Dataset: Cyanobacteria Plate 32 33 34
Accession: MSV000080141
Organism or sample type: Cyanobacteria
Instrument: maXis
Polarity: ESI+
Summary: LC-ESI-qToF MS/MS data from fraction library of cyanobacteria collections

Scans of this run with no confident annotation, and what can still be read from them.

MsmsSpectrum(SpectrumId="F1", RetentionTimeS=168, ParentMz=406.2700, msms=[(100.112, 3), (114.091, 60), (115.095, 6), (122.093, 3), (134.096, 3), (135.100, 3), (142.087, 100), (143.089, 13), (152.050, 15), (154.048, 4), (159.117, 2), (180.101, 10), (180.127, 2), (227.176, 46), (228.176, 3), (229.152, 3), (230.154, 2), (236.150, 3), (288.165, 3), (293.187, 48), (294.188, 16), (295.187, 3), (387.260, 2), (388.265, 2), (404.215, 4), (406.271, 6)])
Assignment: Ion C22H36N3O4+, likely [M+H]+ of C22H35N3O4; structure open. Likely class: Carboxylic acids and derivatives. (p = 0.82).
Possible structures for C22H35N3O4 [M+H]+ (probability): CNC(C(=O)N(C)C(C(=O)N(C)C(Cc1ccccc1)C(=O)O)C(C)C)C(C)C (in silico): 13%; none of these: 87%
Fragment ions: 406.271 precursor; 293.187 C16H25N2O3+; 227.176 C12H23N2O2+; 152.050 C11H6N+; 142.087 C7H12NO2+; 114.091 C6H12NO+

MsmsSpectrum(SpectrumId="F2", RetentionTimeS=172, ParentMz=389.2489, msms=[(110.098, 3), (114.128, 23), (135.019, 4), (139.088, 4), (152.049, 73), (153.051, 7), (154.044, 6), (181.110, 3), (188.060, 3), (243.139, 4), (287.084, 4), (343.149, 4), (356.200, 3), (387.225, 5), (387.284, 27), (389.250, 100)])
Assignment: By mass alone: 139.088 C7H11N2O+, 114.128 C7H16N+. No formula scored well. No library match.

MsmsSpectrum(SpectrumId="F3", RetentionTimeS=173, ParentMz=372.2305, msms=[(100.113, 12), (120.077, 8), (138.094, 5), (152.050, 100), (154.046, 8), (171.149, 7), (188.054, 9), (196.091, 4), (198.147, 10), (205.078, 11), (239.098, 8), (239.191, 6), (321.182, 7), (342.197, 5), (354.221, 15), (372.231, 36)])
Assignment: Neutral losses: H2O to 354.221. By mass alone: 100.113 C6H14N+. No formula scored well. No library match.

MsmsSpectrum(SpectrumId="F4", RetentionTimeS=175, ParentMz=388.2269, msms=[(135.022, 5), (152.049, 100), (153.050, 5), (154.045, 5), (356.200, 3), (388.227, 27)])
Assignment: Tentative formulas, best first: C18H34N3O4S+ (86% of fragment height). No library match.

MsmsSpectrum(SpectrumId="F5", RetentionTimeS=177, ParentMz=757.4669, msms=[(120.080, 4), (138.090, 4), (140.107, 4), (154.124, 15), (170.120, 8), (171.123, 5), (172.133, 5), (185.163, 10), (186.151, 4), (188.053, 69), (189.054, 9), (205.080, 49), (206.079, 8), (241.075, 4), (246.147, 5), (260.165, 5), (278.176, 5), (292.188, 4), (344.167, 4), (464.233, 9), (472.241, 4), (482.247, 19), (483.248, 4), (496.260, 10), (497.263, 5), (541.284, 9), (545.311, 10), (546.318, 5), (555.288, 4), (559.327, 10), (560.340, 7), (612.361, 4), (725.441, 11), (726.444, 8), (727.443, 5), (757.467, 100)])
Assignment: [M+H]+ of C40H64N6O6S; a weak lead is CCC(C)C(C(CC(=O)N1CCCC1C(OC)C(C)C(=O)NC(Cc1ccccc1)c1nccs1)OC)N(C)C(=O)C(NC(=O)C(N)C(C)C)C(C)C or something close to it. (p = 0.51).
Possible structures for C40H64N6O6S [M+H]+ (probability): CCC(C)C(C(CC(=O)N1CCCC1C(OC)C(C)C(=O)NC(Cc1ccccc1)c1nccs1)OC)N(C)C(=O)C(NC(=O)C(C)(C)NC)C(C)C: 18%; CCC(C)C(C(CC(=O)N1CCCC1C(OC)C(C)C(=O)NC(Cc1ccccc1)c1nccs1)OC)N(C)C(=O)C(NC(=O)C(C)(C)CN)C(C)C: 7%; CCC(C)C(C(CC(=O)N1CCCC1C(OC)C(C)C(=O)NC(Cc1ccccc1)c1nccs1)OC)N(C)C(=O)C(NC(=O)C(N)C(C)C)C(C)C: 4%; none of these: 71%
Fragment ions: 757.467 precursor; 725.441 C39H61N6O5S+; 555.288 C31H43N2O5S+; 472.241 C24H34N5O3S+; 292.188 C12H26N3O5+; 278.176 C16H24NO3+; 260.165 C16H22NO2+; 205.080 C11H13N2S+; 188.053 C11H10NS+; 172.133 C9H18NO2+; 154.124 C9H16NO+; 140.107 C8H14NO+

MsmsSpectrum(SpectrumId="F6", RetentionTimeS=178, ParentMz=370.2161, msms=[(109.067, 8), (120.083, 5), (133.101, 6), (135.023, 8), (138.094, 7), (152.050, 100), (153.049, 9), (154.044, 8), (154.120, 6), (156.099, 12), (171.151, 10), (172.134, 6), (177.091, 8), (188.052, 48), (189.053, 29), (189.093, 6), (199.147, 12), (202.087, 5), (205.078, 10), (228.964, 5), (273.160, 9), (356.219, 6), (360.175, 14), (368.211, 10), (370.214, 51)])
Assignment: By mass alone: 171.151 C9H19N2O+, 133.101 C10H13+. Tentative formulas, best first: C18H32N3O3S+ (67% of fragment height). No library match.

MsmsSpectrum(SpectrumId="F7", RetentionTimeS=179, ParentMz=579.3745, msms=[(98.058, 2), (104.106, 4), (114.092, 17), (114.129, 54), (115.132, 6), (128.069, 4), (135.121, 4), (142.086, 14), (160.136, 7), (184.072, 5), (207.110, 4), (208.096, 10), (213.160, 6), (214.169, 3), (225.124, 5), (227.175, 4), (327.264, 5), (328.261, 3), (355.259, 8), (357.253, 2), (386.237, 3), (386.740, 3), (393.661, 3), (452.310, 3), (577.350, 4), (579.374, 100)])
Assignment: Ion formula probably C30H51N4O7+. Likely class: Peptidomimetics. (p = 0.73).
Fragment ions: 579.374 precursor; 357.253 C22H33N2O2+; 355.259 C19H35N2O4+; 328.261 C17H34N3O3+; 327.264 C18H35N2O3+; 227.175 C12H23N2O2+; 225.124 C11H17N2O3+; 213.160 C11H21N2O2+; 207.110 C6H15N4O4+; 184.072 C7H10N3O3+; 142.086 C7H12NO2+; 114.129 C7H16N+; 114.092 C6H12NO+

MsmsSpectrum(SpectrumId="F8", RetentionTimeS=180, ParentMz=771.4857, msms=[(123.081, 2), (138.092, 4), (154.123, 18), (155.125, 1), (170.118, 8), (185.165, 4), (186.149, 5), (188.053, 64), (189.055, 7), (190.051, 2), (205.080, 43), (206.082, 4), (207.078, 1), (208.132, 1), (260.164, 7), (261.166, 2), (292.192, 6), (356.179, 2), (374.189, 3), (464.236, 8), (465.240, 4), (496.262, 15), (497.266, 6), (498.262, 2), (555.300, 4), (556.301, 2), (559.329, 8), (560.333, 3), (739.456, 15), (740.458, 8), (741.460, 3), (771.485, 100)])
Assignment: Ion C41H67N6O6S+, likely [M+H]+ of C41H66N6O6S; structure open. Likely class: Peptidomimetics. (p = 0.98).
Possible structures for C41H66N6O6S [M+H]+ (probability): CCC(C)C(C(CC(=O)N1CCCC1C(OC)C(C)C(=O)NC(Cc1ccccc1)c1nccs1)OC)N(C)C(=O)C(NC(=O)C(NC)C(C)C)C(C)C: 30%; CCC(C)C(C(CC(=O)N1CCCC1C(OC)C(C)C(=O)NC(Cc1ccccc1)c1nccs1)OC)N(C)C(=O)C(NC(=O)C(C)(C)CNC)C(C)C: 4%; none of these: 66%
Fragment ions: 771.485 precursor; 739.456 C40H63N6O5S+; 292.192 C17H26NO3+; 260.164 C16H22NO2+; 205.080 C11H13N2S+; 188.053 C11H10NS+; 186.149 C10H20NO2+; 185.165 C10H21N2O+; 170.118 C9H16NO2+; 154.123 C9H16NO+; 138.092 C8H12NO+

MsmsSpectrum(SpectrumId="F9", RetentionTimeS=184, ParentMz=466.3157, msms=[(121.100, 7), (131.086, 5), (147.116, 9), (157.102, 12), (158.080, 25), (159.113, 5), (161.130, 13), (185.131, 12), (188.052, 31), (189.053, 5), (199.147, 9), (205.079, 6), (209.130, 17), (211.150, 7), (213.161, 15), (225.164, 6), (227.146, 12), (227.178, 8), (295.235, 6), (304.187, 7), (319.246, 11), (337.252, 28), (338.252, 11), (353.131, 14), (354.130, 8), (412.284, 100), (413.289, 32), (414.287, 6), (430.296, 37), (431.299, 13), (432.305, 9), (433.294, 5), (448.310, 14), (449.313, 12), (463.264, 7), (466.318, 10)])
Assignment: Ion formula probably C26H44NO6+. Another ion of the same compound would help confirm this.

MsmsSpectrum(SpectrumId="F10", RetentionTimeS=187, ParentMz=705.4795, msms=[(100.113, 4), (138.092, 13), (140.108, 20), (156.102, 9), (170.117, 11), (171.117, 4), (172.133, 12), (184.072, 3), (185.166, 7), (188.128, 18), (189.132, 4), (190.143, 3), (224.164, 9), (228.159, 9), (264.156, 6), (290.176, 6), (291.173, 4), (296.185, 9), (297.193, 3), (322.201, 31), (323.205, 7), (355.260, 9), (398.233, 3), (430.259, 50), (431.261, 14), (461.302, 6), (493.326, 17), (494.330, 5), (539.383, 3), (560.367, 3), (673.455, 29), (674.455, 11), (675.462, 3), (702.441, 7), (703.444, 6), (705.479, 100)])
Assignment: Neutral losses: CH4O to 673.455. By mass alone: 100.113 C6H14N+. No formula scored well. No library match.

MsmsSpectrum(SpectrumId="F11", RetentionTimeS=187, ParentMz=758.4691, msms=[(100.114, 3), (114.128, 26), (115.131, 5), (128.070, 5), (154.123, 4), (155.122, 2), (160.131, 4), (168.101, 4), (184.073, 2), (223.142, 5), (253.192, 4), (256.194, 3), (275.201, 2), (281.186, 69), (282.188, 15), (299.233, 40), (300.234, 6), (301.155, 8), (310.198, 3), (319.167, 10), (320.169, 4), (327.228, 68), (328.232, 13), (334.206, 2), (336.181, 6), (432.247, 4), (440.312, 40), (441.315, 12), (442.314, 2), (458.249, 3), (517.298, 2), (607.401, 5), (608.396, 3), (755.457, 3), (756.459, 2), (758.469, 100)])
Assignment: Ion formula probably C40H64N5O9+. (p = 0.51).
Fragment ions: 758.469 precursor; 458.249 C21H36N3O8+; 432.247 C18H34N5O7+; 336.181 C18H26NO5+; 327.228 C17H31N2O4+; 319.167 C17H23N2O4+; 301.155 C17H21N2O3+; 300.234 C20H30NO+; 299.233 C16H31N2O3+; 281.186 C15H25N2O3+; 253.192 C14H25N2O2+; 154.123 C9H16NO+; 114.128 C7H16N+

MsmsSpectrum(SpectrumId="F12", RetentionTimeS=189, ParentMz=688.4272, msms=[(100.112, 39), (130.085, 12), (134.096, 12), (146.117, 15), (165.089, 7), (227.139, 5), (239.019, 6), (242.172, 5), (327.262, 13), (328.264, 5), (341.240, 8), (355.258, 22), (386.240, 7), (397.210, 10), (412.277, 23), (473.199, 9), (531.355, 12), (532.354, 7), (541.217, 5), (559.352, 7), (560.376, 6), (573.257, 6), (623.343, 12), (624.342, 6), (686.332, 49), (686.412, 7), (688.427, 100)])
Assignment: Ion C36H58N5O8+, likely [M+H]+ of C36H57N5O8; structure open. A better scan would help confirm this. (p = 0.92).
Fragment ions: 688.427 precursor; 531.355 C29H47N4O5+; 412.277 C16H38N5O7+; 397.210 C18H29N4O6+; 386.240 C17H32N5O5+; 341.240 C13H33N4O6+; 227.139 C11H19N2O3+; 165.089 C5H13N2O4+; 146.117 C7H16NO2+; 100.112 C6H14N+

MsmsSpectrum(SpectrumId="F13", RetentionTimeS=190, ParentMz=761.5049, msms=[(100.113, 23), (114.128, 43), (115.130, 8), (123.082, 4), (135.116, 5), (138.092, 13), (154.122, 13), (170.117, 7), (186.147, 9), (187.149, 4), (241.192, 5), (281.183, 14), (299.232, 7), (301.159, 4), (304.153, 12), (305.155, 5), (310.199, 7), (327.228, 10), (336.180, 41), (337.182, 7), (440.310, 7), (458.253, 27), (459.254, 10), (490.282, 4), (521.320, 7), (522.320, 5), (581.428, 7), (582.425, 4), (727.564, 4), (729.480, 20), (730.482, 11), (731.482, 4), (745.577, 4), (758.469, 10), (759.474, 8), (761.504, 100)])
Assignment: Neutral losses: CH4O to 729.480. By mass alone: 138.092 C8H12NO+, 114.128 C7H16N+, 100.113 C6H14N+. No formula scored well. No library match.

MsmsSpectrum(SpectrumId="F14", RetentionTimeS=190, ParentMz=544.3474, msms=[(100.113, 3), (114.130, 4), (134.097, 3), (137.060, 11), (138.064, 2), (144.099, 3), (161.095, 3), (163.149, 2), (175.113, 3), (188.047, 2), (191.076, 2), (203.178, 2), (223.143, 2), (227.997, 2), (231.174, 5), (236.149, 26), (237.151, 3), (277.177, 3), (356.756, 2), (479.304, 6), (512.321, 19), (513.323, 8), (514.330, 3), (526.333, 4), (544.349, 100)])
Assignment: Neutral losses: CH4O to 512.321. By mass alone: 163.149 C12H19+, 134.097 C9H12N+, 100.113 C6H14N+. No formula scored well. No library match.

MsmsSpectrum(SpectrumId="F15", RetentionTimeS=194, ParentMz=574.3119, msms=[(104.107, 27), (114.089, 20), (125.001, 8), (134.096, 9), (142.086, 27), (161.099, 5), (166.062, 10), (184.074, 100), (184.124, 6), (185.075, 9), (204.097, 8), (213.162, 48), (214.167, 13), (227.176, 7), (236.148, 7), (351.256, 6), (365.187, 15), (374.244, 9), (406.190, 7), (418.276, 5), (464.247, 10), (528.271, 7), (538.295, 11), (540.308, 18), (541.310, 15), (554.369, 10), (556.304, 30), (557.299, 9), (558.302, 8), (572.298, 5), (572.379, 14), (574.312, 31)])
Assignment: Neutral losses: H2O to 556.304. By mass alone: 104.107 C5H14NO+. Possible markers: 104.107 (choline). No formula scored well. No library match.

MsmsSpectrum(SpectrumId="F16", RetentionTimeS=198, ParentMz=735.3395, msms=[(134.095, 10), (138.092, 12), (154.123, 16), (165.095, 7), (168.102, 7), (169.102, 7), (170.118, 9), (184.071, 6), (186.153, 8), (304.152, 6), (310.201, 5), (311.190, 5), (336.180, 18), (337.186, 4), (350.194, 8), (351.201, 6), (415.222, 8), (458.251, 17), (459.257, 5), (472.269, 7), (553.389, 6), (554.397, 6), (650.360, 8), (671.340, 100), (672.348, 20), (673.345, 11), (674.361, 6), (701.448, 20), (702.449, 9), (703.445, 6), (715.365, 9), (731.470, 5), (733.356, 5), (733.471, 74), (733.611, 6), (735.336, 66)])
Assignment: By mass alone: 169.102 C13H13+, 138.092 C8H12NO+. No formula scored well. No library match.
